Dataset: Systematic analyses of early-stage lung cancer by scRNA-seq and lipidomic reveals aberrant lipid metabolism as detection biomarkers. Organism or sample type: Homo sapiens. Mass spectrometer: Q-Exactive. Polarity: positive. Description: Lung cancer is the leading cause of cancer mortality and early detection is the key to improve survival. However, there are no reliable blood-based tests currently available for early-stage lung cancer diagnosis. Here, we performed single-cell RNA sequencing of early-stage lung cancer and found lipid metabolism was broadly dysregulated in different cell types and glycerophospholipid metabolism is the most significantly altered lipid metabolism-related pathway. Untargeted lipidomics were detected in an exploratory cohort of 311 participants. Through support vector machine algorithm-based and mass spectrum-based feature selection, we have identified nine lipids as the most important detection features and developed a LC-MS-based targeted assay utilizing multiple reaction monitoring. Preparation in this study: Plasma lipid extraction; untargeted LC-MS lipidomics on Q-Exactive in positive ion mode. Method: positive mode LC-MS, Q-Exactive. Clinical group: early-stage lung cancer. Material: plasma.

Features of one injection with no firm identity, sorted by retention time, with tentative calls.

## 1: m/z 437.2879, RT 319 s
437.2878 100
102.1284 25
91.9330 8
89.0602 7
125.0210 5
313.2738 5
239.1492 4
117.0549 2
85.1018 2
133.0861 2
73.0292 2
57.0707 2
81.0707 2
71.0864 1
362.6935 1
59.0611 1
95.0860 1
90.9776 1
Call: Fragments with one fitting formula: 117.0549 C5H9O3+, 102.1284 C6H16N+, 89.0602 C4H9O2+, 85.1018 C6H13+, 81.0707 C6H9+, 73.0292 C3H5O2+, 71.0864 C5H11+, 57.0707 C4H9+.

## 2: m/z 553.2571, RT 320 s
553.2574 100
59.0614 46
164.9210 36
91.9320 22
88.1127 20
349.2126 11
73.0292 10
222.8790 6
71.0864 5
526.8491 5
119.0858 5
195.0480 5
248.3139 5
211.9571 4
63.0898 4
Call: Fragments with one fitting formula: 119.0858 C9H11+, 88.1127 C5H14N+, 73.0292 C3H5O2+, 71.0864 C5H11+, 59.0614 C2H7N2+.

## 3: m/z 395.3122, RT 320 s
59.0613 100 C2H7N2+
353.2672 24 C16H37N2O6+
354.2701 11
355.2724 2
Call: Best ion formula, uncertain: C19H43N2O6+. Another ion of the same compound would help confirm this. Confidence 0.61.

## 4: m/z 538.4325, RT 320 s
283.2639 100 C18H35O2+
59.0613 19
89.0605 17
91.9304 14
184.0739 13 C9H12O4+•
284.2665 12
73.0291 10 C3H5O2+
57.0707 10 C4H9+
88.1127 9
71.0863 8 C5H11+
104.1078 7
133.0864 4
69.0707 3
85.1020 3
493.4178 2
297.8659 2
86.0970 2
81.0706 2
Call: [M+NH4]+ of C28H56O8; a weak lead is CCCCCCCCCCCCCCCC(=O)OCCOCCOCCOCCOCCOCCO or something close to it. Confidence 0.70.
Candidates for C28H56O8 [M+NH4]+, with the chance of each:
  CCCCCCCCCCCCCCCC(=O)OCCOCCOCCOCCOCCOCCO 70%
  other 30%

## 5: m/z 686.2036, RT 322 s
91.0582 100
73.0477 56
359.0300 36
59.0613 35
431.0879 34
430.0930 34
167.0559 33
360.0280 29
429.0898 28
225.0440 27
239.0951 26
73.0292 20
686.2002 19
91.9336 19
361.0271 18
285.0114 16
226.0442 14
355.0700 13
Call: Reads as siloxane background ion. Confidence 0.95.

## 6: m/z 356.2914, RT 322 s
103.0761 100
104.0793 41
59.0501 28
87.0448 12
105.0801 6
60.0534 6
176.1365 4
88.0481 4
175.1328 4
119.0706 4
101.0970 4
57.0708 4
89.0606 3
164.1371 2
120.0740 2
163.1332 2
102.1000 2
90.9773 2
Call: Fragments with one fitting formula: 87.0448 C4H7O2+, 59.0501 C3H7O+.

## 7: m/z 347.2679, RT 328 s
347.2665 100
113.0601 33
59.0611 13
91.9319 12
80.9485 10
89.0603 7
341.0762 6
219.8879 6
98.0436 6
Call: Fragments with one fitting formula: 89.0603 C4H9O2+, 59.0611 C2H7N2+.

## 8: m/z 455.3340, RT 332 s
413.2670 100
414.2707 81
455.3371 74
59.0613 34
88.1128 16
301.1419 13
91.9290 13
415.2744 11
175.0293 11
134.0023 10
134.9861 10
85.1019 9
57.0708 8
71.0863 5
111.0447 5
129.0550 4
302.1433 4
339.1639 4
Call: Fragments with one fitting formula: 88.1128 C5H14N+, 85.1019 C6H13+, 71.0863 C5H11+, 59.0613 C2H7N2+, 57.0708 C4H9+.
